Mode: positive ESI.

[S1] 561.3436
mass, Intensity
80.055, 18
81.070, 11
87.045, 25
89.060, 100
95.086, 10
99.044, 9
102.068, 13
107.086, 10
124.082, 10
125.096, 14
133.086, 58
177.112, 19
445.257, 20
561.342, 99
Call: Low-mass fragments fit 107.086 C8H11+, 99.044 C5H7O2+, 95.086 C7H11+, 89.060 C4H9O2+, 87.045 C4H7O2+, 81.070 C6H9+. RT 3.9 min.

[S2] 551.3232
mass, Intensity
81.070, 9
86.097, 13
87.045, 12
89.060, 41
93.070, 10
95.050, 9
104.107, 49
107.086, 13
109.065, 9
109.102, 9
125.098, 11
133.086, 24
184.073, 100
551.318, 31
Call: Low-mass fragments fit 109.102 C8H13+, 109.065 C7H9O+, 107.086 C8H11+, 104.107 C5H14NO+, 95.050 C6H7O+, 93.070 C7H9+, 89.060 C4H9O2+, 87.045 C4H7O2+, 86.097 C5H12N+, 81.070 C6H9+. RT 4.0 min.

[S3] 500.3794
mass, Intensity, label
99.081, 6, C6H11O+
101.096, 4, C6H13O+
115.076, 15, C6H11O2+
117.091, 100, C6H13O2+
118.095, 7, 
175.133, 46, C9H19O3+
176.136, 5, 
233.175, 17, C12H25O4+
291.216, 5, 
483.352, 7, C24H51O9+ (NH3 lost)
Call: [M+NH4]+ of C24H50O9, probably PPG (8), CC(O)COC(C)COC(C)COC(C)COC(C)COC(C)COC(C)COC(C)CO. Likely class: Organooxygen compounds. Confidence 0.77. RT 4.0 min.
Candidates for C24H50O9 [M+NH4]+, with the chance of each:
  PPG (8), CC(O)COC(C)COC(C)COC(C)COC(C)COC(C)COC(C)COC(C)CO: 0.77
  OCCCOCCCOCCCOCCCOCCCOCCCOCCCOCCCO: 0.05
  CC(O)COC(C)COC(C)COC(C)COCC(C)OCC(C)OCC(C)OCC(C)O: 0.04
  none of these: 0.14

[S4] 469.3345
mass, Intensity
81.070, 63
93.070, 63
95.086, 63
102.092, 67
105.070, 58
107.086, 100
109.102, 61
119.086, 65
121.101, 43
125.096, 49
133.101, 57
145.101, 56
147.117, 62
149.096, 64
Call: Low-mass fragments fit 147.117 C11H15+, 145.101 C11H13+, 121.101 C9H13+, 119.086 C9H11+, 109.102 C8H13+, 107.086 C8H11+, 105.070 C8H9+, 102.092 C5H12NO+, 95.086 C7H11+, 93.070 C7H9+, 81.070 C6H9+. RT 4.0 min.

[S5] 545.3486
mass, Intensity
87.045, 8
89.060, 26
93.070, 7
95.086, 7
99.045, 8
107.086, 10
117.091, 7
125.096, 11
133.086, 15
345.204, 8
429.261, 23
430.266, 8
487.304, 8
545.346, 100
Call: Low-mass fragments fit 117.091 C6H13O2+, 107.086 C8H11+, 99.045 C5H7O2+, 95.086 C7H11+, 93.070 C7H9+, 89.060 C4H9O2+, 87.045 C4H7O2+. RT 4.0 min.

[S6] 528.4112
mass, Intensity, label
81.070, 7, C6H9+
89.060, 16, C4H9O2+
97.065, 8, C6H9O+
107.086, 8, C8H11+
115.076, 19, C6H11O2+
117.091, 100, C6H13O2+
118.094, 7, 
125.096, 8, 
133.086, 9, 
157.122, 7, C9H17O2+
175.133, 50, C9H19O3+
233.175, 21, C12H25O4+
291.219, 7, 
483.353, 10, C24H51O9+ (C2H7N lost)
Call: C26H58NO9+; most likely C26H54O9 as [M+NH4]+. No structure assigned. A better scan would help confirm this. Confidence 0.80. RT 4.0 min.
Candidates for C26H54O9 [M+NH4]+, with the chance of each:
  CCOCC(C)OCC(C)OCC(C)OCC(C)OCC(C)OCC(C)OCC(C)OCC(C)O: 0.19
  CCOC(C)COC(C)COC(C)COC(C)COC(C)COC(C)COC(C)COC(C)CO: 0.12
  none of these: 0.69

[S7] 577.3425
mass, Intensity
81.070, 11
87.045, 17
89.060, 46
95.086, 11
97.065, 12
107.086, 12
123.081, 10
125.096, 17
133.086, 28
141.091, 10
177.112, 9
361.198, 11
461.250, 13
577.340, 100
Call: Low-mass fragments fit 107.086 C8H11+, 97.065 C6H9O+, 95.086 C7H11+, 89.060 C4H9O2+, 87.045 C4H7O2+, 81.070 C6H9+. RT 4.1 min.

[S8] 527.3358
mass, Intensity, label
81.070, 5, C6H9+
89.060, 9, 
93.070, 4, C7H9+
95.086, 4, C7H11+
97.065, 5, C6H9O+
99.045, 4, C5H7O2+
102.092, 4, 
107.086, 6, C8H11+
115.076, 5, C6H11O2+
117.091, 15, C6H13O2+
125.098, 6, 
133.086, 6, 
175.133, 8, C9H19O3+
527.335, 100, C30H48NaO6+ precursor
Call: Best ion formula, uncertain: C30H48NaO6+. Confidence 0.58. RT 4.1 min.

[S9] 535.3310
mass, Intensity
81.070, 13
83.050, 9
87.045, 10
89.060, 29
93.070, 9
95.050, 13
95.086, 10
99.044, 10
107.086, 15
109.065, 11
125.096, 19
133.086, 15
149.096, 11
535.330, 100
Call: Low-mass fragments fit 109.065 C7H9O+, 107.086 C8H11+, 99.044 C5H7O2+, 95.086 C7H11+, 95.050 C6H7O+, 93.070 C7H9+, 89.060 C4H9O2+, 87.045 C4H7O2+, 83.050 C5H7O+, 81.070 C6H9+. RT 4.1 min.

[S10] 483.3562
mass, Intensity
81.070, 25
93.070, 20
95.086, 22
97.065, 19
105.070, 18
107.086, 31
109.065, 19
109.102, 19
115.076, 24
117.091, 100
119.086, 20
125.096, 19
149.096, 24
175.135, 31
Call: Low-mass fragments fit 119.086 C9H11+, 117.091 C6H13O2+, 115.076 C6H11O2+, 109.102 C8H13+, 109.065 C7H9O+, 107.086 C8H11+, 105.070 C8H9+, 97.065 C6H9O+, 95.086 C7H11+, 93.070 C7H9+, 81.070 C6H9+. Formula candidates: C30H47N2O3+ (100% of fragment height). RT 4.1 min.

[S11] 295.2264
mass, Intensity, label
81.070, 60, C6H9+
93.070, 62, C7H9+
95.086, 67, C7H11+
99.081, 50, C6H11O+
107.086, 59, C8H11+
109.102, 40, C8H13+
111.081, 40, C7H11O+
119.086, 41, C9H11+
121.101, 48, C9H13+
125.096, 41, 
133.065, 89, C9H9O+
151.112, 50, C10H15O+
209.117, 61, C12H17O3+ (C6H14 lost)
277.221, 100, 
Call: C18H31O3+; most likely C18H30O3 as [M+H]+. No structure assigned. Confidence 0.91. RT 4.1 min.

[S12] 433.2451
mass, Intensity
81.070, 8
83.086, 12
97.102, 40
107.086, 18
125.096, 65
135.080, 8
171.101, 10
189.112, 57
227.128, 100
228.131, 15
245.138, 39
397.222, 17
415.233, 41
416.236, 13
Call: Likely magnesium adduct ion: MgC18H39N3O5S+. Confidence 0.54. RT 4.1 min.

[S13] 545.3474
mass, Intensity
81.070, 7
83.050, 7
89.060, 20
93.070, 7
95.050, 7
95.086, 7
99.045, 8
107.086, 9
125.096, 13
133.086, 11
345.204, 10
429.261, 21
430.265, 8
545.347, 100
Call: Low-mass fragments fit 107.086 C8H11+, 99.045 C5H7O2+, 95.086 C7H11+, 95.050 C6H7O+, 93.070 C7H9+, 89.060 C4H9O2+, 83.050 C5H7O+, 81.070 C6H9+. RT 4.1 min.

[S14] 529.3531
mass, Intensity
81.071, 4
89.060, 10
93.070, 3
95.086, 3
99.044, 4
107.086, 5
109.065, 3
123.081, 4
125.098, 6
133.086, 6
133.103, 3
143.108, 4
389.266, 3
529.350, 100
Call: Low-mass fragments fit 109.065 C7H9O+, 107.086 C8H11+, 99.044 C5H7O2+, 95.086 C7H11+, 93.070 C7H9+, 89.060 C4H9O2+, 81.071 C6H9+. RT 4.2 min.

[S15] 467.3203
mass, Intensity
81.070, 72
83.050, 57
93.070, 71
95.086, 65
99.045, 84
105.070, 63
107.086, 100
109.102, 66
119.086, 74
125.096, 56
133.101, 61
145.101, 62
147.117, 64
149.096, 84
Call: Formula candidates: C23H47O9+ (96% of fragment height). The first would be C23H46O9 as [M+H]+. If C23H47O9+: assigned ions: 149.096 C10H13O+, 147.117 C11H15+, 145.101 C11H13+, 119.086 C9H11+, 109.102 C8H13+, 107.086 C8H11+, 105.070 C8H9+, 99.045 C5H7O2+, 95.086 C7H11+, 93.070 C7H9+, 83.050 C5H7O+, 81.070 C6H9+. RT 4.2 min.

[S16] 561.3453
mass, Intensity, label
81.071, 15, C6H9+
83.050, 12, C5H7O+
87.045, 15, C4H7O2+
89.060, 44, 
95.086, 12, C7H11+
97.103, 12, 
107.086, 18, C8H11+
123.081, 14, 
125.096, 27, 
133.086, 21, 
143.107, 12, C8H15O2+
227.131, 12, 
445.257, 21, C26H37O6+
561.341, 100, C32H49O8+ precursor
Call: Best ion formula, uncertain: C32H49O8+. This ion alone may not settle the call. Confidence 0.65. RT 4.2 min.

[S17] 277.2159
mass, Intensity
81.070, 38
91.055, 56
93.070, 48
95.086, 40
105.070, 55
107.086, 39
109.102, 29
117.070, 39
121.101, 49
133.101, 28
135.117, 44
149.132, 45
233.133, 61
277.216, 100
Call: Low-mass fragments fit 149.132 C11H17+, 135.117 C10H15+, 121.101 C9H13+, 117.070 C9H9+, 109.102 C8H13+, 107.086 C8H11+, 105.070 C8H9+, 95.086 C7H11+, 93.070 C7H9+, 91.055 C7H7+, 81.070 C6H9+. RT 4.2 min.

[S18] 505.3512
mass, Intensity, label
81.070, 27, C6H9+
89.060, 30, 
107.086, 37, C8H11+
109.102, 30, C8H13+
111.044, 26, C6H7O2+
125.096, 56, 
189.115, 26, 
215.127, 46, C11H19O4+
227.127, 100, C12H19O4+
245.142, 30, 
255.170, 43, 
273.181, 29, 
453.248, 28, 
471.259, 29, 
Call: Best ion formula, uncertain: C30H49O6+. A better scan would help confirm this. Confidence 0.71. RT 4.2 min.

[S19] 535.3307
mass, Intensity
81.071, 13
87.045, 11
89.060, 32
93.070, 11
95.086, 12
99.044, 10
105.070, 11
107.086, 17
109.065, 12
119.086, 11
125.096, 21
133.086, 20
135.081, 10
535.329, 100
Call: Low-mass fragments fit 119.086 C9H11+, 109.065 C7H9O+, 107.086 C8H11+, 105.070 C8H9+, 99.044 C5H7O2+, 95.086 C7H11+, 93.070 C7H9+, 89.060 C4H9O2+, 87.045 C4H7O2+, 81.071 C6H9+. RT 4.2 min.

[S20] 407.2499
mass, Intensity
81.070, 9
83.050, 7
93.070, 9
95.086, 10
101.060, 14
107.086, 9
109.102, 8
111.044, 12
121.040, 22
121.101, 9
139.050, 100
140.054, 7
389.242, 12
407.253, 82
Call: Low-mass fragments fit 139.050 C6H7N2O2+, 121.101 C9H13+, 111.044 C6H7O2+, 109.102 C8H13+, 107.086 C8H11+, 101.060 C5H9O2+, 95.086 C7H11+, 93.070 C7H9+, 83.050 C5H7O+, 81.070 C6H9+. RT 4.2 min.

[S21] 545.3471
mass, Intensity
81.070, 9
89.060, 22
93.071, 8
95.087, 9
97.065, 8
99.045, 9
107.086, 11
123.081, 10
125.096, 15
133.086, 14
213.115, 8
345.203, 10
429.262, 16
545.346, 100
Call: Low-mass fragments fit 107.086 C8H11+, 99.045 C5H7O2+, 97.065 C6H9O+, 89.060 C4H9O2+, 81.070 C6H9+. RT 4.2 min.

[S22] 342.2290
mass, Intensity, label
81.070, 68, C6H9+
93.070, 64, C7H9+
95.086, 100, C7H11+
105.070, 45, C8H9+
107.086, 74, C8H11+
109.102, 82, C8H13+
119.087, 49, 
121.103, 49, 
125.098, 61, 
133.103, 49, 
137.098, 44, 
189.115, 45, 
238.216, 53, C15H28NO+
240.232, 77, C15H30NO+
Call: Best ion formula, uncertain: C18H32NO5+. A better scan would help confirm this. Confidence 0.58. RT 4.2 min.

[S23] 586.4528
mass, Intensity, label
89.060, 8, C4H9O2+
99.081, 6, C6H11O+
101.097, 5, C6H13O+
115.076, 16, C6H11O2+
117.091, 100, C6H13O2+
118.095, 7, 
125.096, 6, 
133.086, 6, 
175.133, 49, C9H19O3+
176.136, 5, 
233.175, 19, C12H25O4+
291.216, 6, C15H31O5+
447.346, 5, 
541.395, 5, C27H57O10+ (C2H7N lost)
Call: C29H64NO10+; most likely C29H60O10 as [M+NH4]+. No structure assigned. A better scan would help confirm this. Confidence 0.80. RT 4.2 min.
Candidates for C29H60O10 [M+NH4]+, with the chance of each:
  CCOCC(C)OCC(C)OCC(C)OCC(C)OCC(C)OCC(C)OCC(C)OCC(C)OCC(C)O: 0.28
  CCOC(C)COC(C)COC(C)COC(C)COC(C)COC(C)COC(C)COC(C)COC(C)CO: 0.22
  none of these: 0.50

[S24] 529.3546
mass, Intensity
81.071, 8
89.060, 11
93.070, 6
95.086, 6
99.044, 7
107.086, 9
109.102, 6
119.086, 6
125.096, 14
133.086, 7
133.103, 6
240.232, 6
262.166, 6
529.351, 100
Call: Low-mass fragments fit 119.086 C9H11+, 109.102 C8H13+, 107.086 C8H11+, 99.044 C5H7O2+, 95.086 C7H11+, 93.070 C7H9+, 89.060 C4H9O2+, 81.071 C6H9+. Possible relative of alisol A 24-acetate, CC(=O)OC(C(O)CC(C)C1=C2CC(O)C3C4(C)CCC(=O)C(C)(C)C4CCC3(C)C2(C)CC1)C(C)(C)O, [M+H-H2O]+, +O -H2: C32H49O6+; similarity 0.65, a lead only. RT 4.3 min.

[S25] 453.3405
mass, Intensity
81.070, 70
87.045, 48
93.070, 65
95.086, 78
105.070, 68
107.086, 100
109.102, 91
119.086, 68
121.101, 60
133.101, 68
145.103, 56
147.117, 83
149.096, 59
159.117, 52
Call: Low-mass fragments fit 159.117 C12H15+, 147.117 C11H15+, 121.101 C9H13+, 119.086 C9H11+, 109.102 C8H13+, 107.086 C8H11+, 105.070 C8H9+, 95.086 C7H11+, 93.070 C7H9+, 87.045 C4H7O2+, 81.070 C6H9+. Formula candidates: C23H49O8+ (87% of fragment height). RT 4.3 min.

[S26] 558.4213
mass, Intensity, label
99.081, 6, C6H11O+
101.096, 4, C6H13O+
115.076, 16, C6H11O2+
117.091, 100, C6H13O2+
118.095, 7, 
175.133, 44, C9H19O3+
176.136, 5, 
233.175, 16, C12H25O4+
291.216, 5, C15H31O5+
541.394, 3, 
Call: Tentatively PPG (9), CC(O)COC(C)COC(C)COC(C)COC(C)COC(C)COC(C)COC(C)COC(C)CO (C27H56O10, [M+NH4]+). Likely class: Organooxygen compounds. Confidence 0.67. RT 4.3 min.
Candidates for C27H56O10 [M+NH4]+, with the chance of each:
  PPG (9), CC(O)COC(C)COC(C)COC(C)COC(C)COC(C)COC(C)COC(C)COC(C)CO: 0.67
  none of these: 0.33

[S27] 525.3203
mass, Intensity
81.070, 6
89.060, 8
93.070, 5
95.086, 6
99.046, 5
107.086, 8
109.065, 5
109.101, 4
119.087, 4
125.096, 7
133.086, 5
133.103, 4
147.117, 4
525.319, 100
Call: Low-mass fragments fit 147.117 C11H15+, 109.101 C8H13+, 109.065 C7H9O+, 107.086 C8H11+, 95.086 C7H11+, 93.070 C7H9+, 89.060 C4H9O2+, 81.070 C6H9+. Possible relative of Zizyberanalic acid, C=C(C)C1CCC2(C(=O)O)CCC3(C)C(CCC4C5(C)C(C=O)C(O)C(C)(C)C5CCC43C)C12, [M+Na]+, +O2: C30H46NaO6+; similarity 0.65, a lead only. RT 4.3 min.

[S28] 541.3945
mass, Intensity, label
99.081, 7, C6H11O+
101.096, 5, C6H13O+
115.076, 18, C6H11O2+
117.091, 100, C6H13O2+
118.095, 7, 
157.122, 3, 
175.133, 34, C9H19O3+
176.136, 4, 
233.175, 8, C12H25O4+
447.346, 3, 
Call: Tentatively PPG (9), CC(O)COC(C)COC(C)COC(C)COC(C)COC(C)COC(C)COC(C)COC(C)CO (C27H56O10, [M+H]+). Likely class: Organooxygen compounds. Confidence 0.67. RT 4.3 min.
Candidates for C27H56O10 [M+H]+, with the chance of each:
  PPG (9), CC(O)COC(C)COC(C)COC(C)COC(C)COC(C)COC(C)COC(C)COC(C)CO: 0.67
  none of these: 0.33

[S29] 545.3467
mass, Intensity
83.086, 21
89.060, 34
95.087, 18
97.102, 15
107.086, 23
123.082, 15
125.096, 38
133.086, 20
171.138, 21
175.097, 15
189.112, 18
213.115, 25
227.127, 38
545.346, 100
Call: Low-mass fragments fit 107.086 C8H11+, 97.102 C7H13+, 89.060 C4H9O2+, 83.086 C6H11+. RT 4.3 min.

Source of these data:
Listed for the study as a whole: Homo sapiens, environmental samples
MS platform: Orbitrap (Q-Exactive)
Study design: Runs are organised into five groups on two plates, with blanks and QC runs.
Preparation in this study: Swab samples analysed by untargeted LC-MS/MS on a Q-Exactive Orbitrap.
Run details: material: swab
